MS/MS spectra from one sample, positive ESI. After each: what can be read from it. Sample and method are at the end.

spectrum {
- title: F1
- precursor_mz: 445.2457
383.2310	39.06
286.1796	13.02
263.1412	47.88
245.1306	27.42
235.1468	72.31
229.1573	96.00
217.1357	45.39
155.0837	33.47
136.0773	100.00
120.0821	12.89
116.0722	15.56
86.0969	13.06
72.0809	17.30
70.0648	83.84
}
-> By mass alone: 136.0773 C8H10NO+, 120.0821 C8H10N+, 116.0722 C5H10NO2+, 86.0969 C5H12N+, 72.0809 C4H10N+, 70.0648 C4H8N+. Retention time: 6.2 min.

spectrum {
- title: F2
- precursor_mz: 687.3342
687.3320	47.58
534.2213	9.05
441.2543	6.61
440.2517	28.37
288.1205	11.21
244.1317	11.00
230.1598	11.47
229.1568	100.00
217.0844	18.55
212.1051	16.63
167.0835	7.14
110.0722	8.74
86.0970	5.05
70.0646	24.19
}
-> By mass alone: 86.0970 C5H12N+, 70.0646 C4H8N+. Retention time: 6.2 min.

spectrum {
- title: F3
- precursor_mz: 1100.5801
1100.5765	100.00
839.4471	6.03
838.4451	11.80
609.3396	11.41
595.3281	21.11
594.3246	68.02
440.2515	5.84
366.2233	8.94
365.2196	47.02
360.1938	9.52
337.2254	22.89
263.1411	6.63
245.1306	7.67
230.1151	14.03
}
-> Ion formula C55H78N11O13+; adduct and structure open. Likely class: Carboxylic acids and derivatives. Retention time: 6.2 min.
Annotated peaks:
  245.1306 = C14H17N2O2+
  263.1411 = C14H19N2O3+
  1100.5765 = C55H78N11O13+ precursor

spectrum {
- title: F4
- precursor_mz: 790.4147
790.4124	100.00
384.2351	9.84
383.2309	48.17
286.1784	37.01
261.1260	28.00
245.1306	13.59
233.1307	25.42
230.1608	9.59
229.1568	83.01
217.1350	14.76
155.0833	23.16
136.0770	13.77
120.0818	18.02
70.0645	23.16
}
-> Likely CCC(C)C(NC(=O)C1CCCN1C(=O)CNC(=O)C1CCCN1C(=O)C(Cc1ccccc1)NC(=O)C1CCCN1C(=O)C(N)Cc1ccc(O)cc1)C(=O)O or a close isomer (C41H55N7O9, [M+H]+). Retention time: 6.2 min.
Annotated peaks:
  70.0645 = C4H8N+
  120.0818 = C8H10N+
  136.0770 = C8H10NO+
  155.0833 = C7H11N2O2+
  217.1350 = C13H17N2O+
  233.1307 = C13H17N2O2+
  245.1306 = C14H17N2O2+
  261.1260 = C14H17N2O3+
  790.4124 = C41H56N7O9+ precursor
Candidates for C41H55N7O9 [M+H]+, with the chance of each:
  CCC(C)C(NC(=O)C1CCCN1C(=O)CNC(=O)C1CCCN1C(=O)C(Cc1ccccc1)NC(=O)C1CCCN1C(=O)C(N)Cc1ccc(O)cc1)C(=O)O, p=73%
  none of these, p=27%

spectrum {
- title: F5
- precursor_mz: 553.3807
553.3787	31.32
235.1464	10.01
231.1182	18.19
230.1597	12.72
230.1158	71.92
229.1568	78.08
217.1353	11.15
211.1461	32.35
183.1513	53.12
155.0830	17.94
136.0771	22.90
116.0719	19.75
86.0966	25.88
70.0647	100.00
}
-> Likely formula C28H49N5O6 ([M+H]+, ion C28H50N5O6+). What was isolated is the M+1 isotope of that ion. Retention time: 6.2 min.

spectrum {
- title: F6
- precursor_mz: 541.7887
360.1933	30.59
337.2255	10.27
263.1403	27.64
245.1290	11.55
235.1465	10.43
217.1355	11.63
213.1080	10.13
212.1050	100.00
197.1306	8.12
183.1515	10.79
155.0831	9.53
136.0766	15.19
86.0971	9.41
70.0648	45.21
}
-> By mass alone: 86.0971 C5H12N+, 70.0648 C4H8N+. Retention time: 6.2 min.

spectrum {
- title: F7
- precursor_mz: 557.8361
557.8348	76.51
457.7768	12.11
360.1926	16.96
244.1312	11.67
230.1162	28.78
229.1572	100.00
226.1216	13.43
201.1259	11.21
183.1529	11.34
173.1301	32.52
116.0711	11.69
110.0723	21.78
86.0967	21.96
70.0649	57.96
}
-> By mass alone: 116.0711 C5H10NO2+, 86.0967 C5H12N+, 70.0649 C4H8N+. Retention time: 6.2 min.

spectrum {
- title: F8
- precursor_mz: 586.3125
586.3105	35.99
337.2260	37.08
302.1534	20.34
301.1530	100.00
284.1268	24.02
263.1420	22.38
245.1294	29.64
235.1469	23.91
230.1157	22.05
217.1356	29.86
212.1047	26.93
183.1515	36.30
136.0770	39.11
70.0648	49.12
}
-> Best ion formula, uncertain: C26H44N5O10+. This spectrum alone may not be enough to confirm it. Retention time: 6.2 min.
Annotated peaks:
  70.0648 = C4H8N+
  136.0770 = C8H10NO+
  212.1047 = C9H14N3O3+
  217.1356 = C13H17N2O+
  230.1157 = C9H16N3O4+
  235.1469 = C13H19N2O2+
  245.1294 = C14H17N2O2+
  263.1420 = C14H19N2O3+
  586.3105 = C26H44N5O10+ precursor

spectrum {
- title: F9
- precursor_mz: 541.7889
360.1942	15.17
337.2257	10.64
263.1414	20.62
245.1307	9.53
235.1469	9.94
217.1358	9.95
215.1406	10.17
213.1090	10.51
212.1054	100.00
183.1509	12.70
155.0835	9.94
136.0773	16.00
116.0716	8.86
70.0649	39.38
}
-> By mass alone: 136.0773 C8H10NO+, 116.0716 C5H10NO2+, 70.0649 C4H8N+. Retention time: 6.2 min.

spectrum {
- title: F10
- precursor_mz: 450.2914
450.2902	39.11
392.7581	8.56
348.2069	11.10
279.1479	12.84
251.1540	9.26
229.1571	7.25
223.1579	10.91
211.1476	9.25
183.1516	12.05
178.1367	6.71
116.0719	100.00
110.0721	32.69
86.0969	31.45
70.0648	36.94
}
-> By mass alone: 116.0719 C5H10NO2+, 86.0969 C5H12N+, 70.0648 C4H8N+. Retention time: 6.2 min.

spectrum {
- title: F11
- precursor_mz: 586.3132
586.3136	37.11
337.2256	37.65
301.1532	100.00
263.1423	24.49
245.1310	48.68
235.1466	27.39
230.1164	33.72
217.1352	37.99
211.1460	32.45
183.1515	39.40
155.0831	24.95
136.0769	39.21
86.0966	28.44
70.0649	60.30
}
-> By mass alone: 136.0769 C8H10NO+, 86.0966 C5H12N+, 70.0649 C4H8N+. Retention time: 6.2 min.

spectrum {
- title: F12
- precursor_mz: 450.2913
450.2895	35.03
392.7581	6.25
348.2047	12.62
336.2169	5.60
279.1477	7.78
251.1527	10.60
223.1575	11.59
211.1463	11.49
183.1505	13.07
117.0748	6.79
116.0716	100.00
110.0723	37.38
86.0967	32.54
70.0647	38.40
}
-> By mass alone: 116.0716 C5H10NO2+, 86.0967 C5H12N+, 70.0647 C4H8N+. Retention time: 6.3 min.

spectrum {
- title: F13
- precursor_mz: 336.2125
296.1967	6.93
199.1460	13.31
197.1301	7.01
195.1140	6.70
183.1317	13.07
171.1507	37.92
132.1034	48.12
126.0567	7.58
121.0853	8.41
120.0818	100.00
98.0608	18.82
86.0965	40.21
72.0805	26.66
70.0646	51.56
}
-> By mass alone: 171.1507 C9H19N2O+, 132.1034 C6H14NO2+, 126.0567 C6H8NO2+, 120.0818 C8H10N+, 86.0965 C5H12N+, 72.0805 C4H10N+, 70.0646 C4H8N+. Formula candidates: C19H31NO2P+ (score 0.11, explains 66%). Retention time: 6.3 min.

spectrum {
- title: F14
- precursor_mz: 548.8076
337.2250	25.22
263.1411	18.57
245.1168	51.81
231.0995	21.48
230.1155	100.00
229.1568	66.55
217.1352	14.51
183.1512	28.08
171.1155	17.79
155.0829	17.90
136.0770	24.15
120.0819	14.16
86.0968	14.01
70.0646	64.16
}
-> By mass alone: 136.0770 C8H10NO+, 120.0819 C8H10N+, 86.0968 C5H12N+, 70.0646 C4H8N+. Retention time: 6.3 min.

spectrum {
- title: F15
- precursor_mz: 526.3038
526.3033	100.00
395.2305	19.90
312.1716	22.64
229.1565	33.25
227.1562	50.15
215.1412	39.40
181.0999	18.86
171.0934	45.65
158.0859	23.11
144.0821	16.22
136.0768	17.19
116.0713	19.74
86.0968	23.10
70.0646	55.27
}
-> By mass alone: 144.0821 C10H10N+, 116.0713 C5H10NO2+, 86.0968 C5H12N+, 70.0646 C4H8N+. Retention time: 6.3 min.

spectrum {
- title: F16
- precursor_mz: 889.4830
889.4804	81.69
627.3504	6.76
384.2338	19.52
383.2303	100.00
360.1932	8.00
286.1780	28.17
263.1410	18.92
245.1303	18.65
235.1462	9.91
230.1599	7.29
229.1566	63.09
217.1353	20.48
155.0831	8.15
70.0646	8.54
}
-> [M+H]+ of C46H64N8O10; a weak lead is CCC(C)C(NC(=O)C1CCCN1C(=O)CNC(=O)C1CCCN1C(=O)C(Cc1ccccc1)NC(=O)C1CCCN1C(=O)C(Cc1ccc(O)cc1)NC(=O)C(N)C(C)C)C(=O)O or something close to it. Likely class: Carboxylic acids and derivatives. Retention time: 6.3 min.
Annotated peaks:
  70.0646 = C4H8N+
  155.0831 = C7H11N2O2+
  217.1353 = C13H17N2O+
  235.1462 = C13H19N2O2+
  245.1303 = C14H17N2O2+
  263.1410 = C14H19N2O3+
  889.4804 = C46H65N8O10+ precursor
Candidates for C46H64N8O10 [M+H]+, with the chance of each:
  CCC(C)C(NC(=O)C1CCCN1C(=O)CNC(=O)C1CCCN1C(=O)C(Cc1ccccc1)NC(=O)C1CCCN1C(=O)C(Cc1ccc(O)cc1)NC(=O)C(N)C(C)C)C(=O)O, p=37%
  CCC(C)C(NC(=O)C1CCCN1C(=O)CNC(=O)C1CCCN1C(=O)C(Cc1ccccc1)NC(=O)C1CCCN1C(=O)C(NC(=O)C(N)Cc1ccc(O)cc1)C(C)C)C(=O)O (in silico), p=3%
  none of these, p=60%

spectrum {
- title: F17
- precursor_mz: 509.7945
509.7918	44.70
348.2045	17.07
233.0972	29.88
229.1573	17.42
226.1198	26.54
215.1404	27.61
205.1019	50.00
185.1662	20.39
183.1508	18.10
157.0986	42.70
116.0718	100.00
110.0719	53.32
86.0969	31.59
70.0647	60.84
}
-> By mass alone: 116.0718 C5H10NO2+, 86.0969 C5H12N+, 70.0647 C4H8N+. Retention time: 6.3 min.

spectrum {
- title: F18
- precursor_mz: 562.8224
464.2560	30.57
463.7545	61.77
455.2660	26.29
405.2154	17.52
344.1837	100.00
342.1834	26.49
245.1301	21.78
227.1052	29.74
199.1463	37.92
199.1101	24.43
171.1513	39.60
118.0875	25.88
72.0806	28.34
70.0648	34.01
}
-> By mass alone: 171.1513 C9H19N2O+, 118.0875 C5H12NO2+, 72.0806 C4H10N+, 70.0648 C4H8N+. Retention time: 6.3 min.

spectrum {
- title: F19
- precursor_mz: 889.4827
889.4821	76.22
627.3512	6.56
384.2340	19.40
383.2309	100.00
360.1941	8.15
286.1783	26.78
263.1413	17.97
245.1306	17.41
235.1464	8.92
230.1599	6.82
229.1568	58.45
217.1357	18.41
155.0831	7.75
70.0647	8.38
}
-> [M+H]+ of C46H64N8O10; a weak lead is CCC(C)C(NC(=O)C1CCCN1C(=O)CNC(=O)C1CCCN1C(=O)C(Cc1ccccc1)NC(=O)C1CCCN1C(=O)C(Cc1ccc(O)cc1)NC(=O)C(N)C(C)C)C(=O)O or something close to it. Retention time: 6.3 min.
Annotated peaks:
  70.0647 = C4H8N+
  155.0831 = C7H11N2O2+
  217.1357 = C13H17N2O+
  235.1464 = C13H19N2O2+
  245.1306 = C14H17N2O2+
  263.1413 = C14H19N2O3+
  889.4821 = C46H65N8O10+ precursor
Candidates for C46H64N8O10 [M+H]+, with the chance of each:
  CCC(C)C(NC(=O)C1CCCN1C(=O)CNC(=O)C1CCCN1C(=O)C(Cc1ccccc1)NC(=O)C1CCCN1C(=O)C(Cc1ccc(O)cc1)NC(=O)C(N)C(C)C)C(=O)O, p=38%
  none of these, p=62%

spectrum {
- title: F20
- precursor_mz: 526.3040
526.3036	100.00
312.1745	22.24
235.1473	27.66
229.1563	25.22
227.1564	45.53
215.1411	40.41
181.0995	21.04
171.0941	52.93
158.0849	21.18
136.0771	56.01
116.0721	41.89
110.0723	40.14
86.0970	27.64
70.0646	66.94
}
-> By mass alone: 136.0771 C8H10NO+, 116.0721 C5H10NO2+, 86.0970 C5H12N+, 70.0646 C4H8N+. Retention time: 6.3 min.

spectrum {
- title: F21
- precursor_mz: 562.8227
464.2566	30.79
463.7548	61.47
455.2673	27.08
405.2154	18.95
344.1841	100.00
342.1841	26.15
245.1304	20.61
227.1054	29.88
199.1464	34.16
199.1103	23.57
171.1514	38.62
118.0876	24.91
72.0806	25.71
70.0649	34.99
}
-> By mass alone: 118.0876 C5H12NO2+, 72.0806 C4H10N+, 70.0649 C4H8N+. Retention time: 6.3 min.

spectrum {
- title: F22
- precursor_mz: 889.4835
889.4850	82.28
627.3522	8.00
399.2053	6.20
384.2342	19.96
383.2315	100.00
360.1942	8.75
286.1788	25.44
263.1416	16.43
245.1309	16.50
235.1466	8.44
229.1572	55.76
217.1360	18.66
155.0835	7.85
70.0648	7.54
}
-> [M+H]+ of C46H64N8O10; a weak lead is CCC(C)C(NC(=O)C1CCCN1C(=O)CNC(=O)C1CCCN1C(=O)C(Cc1ccccc1)NC(=O)C1CCCN1C(=O)C(Cc1ccc(O)cc1)NC(=O)C(N)C(C)C)C(=O)O or something close to it. Likely class: Carboxylic acids and derivatives. Retention time: 6.3 min.
Annotated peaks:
  70.0648 = C4H8N+
  155.0835 = C7H11N2O2+
  217.1360 = C13H17N2O+
  235.1466 = C13H19N2O2+
  263.1416 = C14H19N2O3+
  889.4850 = C46H65N8O10+ precursor
Candidates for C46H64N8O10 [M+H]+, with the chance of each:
  CCC(C)C(NC(=O)C1CCCN1C(=O)CNC(=O)C1CCCN1C(=O)C(Cc1ccccc1)NC(=O)C1CCCN1C(=O)C(Cc1ccc(O)cc1)NC(=O)C(N)C(C)C)C(=O)O, p=38%
  none of these, p=62%

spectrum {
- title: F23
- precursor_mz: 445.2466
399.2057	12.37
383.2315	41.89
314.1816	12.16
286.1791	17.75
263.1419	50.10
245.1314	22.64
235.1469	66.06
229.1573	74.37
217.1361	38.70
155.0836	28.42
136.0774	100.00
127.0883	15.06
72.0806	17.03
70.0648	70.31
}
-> Losses from the precursor: C2H6O to 399.2057. By mass alone: 136.0774 C8H10NO+, 127.0883 C6H11N2O+, 72.0806 C4H10N+, 70.0648 C4H8N+. Retention time: 6.3 min.

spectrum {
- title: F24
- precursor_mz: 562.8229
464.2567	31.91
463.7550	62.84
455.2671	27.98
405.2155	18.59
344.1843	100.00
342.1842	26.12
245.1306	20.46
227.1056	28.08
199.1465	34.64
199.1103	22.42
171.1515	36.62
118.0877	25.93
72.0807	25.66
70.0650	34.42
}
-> By mass alone: 118.0877 C5H12NO2+, 72.0807 C4H10N+, 70.0650 C4H8N+. Retention time: 6.4 min.

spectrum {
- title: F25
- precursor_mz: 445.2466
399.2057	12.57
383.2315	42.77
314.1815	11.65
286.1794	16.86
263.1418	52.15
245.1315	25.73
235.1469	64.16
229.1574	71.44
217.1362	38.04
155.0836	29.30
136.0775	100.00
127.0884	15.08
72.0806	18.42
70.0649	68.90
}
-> Losses from the precursor: C2H6O to 399.2057. By mass alone: 136.0775 C8H10NO+, 127.0884 C6H11N2O+, 72.0806 C4H10N+, 70.0649 C4H8N+. Retention time: 6.4 min.

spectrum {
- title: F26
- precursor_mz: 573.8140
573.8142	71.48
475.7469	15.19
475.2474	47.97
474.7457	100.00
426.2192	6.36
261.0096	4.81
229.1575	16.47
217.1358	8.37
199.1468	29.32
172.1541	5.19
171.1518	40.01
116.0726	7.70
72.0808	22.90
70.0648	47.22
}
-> By mass alone: 72.0808 C4H10N+, 70.0648 C4H8N+. Retention time: 6.4 min.

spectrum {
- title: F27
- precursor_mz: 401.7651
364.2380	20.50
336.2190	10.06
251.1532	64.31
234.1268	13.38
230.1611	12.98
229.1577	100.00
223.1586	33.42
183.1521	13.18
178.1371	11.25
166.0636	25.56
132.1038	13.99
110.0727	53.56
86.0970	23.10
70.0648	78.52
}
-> By mass alone: 86.0970 C5H12N+, 70.0648 C4H8N+. Retention time: 6.4 min.

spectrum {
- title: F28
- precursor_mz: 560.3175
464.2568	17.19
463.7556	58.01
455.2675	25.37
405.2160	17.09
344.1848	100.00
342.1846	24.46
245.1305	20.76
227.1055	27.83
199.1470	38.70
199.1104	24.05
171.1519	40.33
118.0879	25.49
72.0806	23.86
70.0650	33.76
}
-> Best ion formula, uncertain: C25H46N5O7S+. This spectrum alone may not be enough to confirm it. Retention time: 6.4 min.
Annotated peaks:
  70.0650 = C4H8N+
  72.0806 = C4H10N+
  118.0879 = C5H12NO2+
  199.1104 = C12H13N3+•
  245.1305 = C14H17N2O2+

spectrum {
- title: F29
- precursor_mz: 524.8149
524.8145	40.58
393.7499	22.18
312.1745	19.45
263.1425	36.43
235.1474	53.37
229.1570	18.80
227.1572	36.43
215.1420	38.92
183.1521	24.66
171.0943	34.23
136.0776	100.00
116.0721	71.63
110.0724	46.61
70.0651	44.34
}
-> By mass alone: 116.0721 C5H10NO2+, 70.0651 C4H8N+. Retention time: 6.4 min.

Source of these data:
Source: Burkholderia
Mass spectrometer: impact
Time: 24 h
Extract: solid-phase extraction
Strain: Burkholderia cenocepacia J2315
Medium: LB
Data set: Burkholderia trimethoprim LB
Keywords: Burkholderia, Trimethoprim
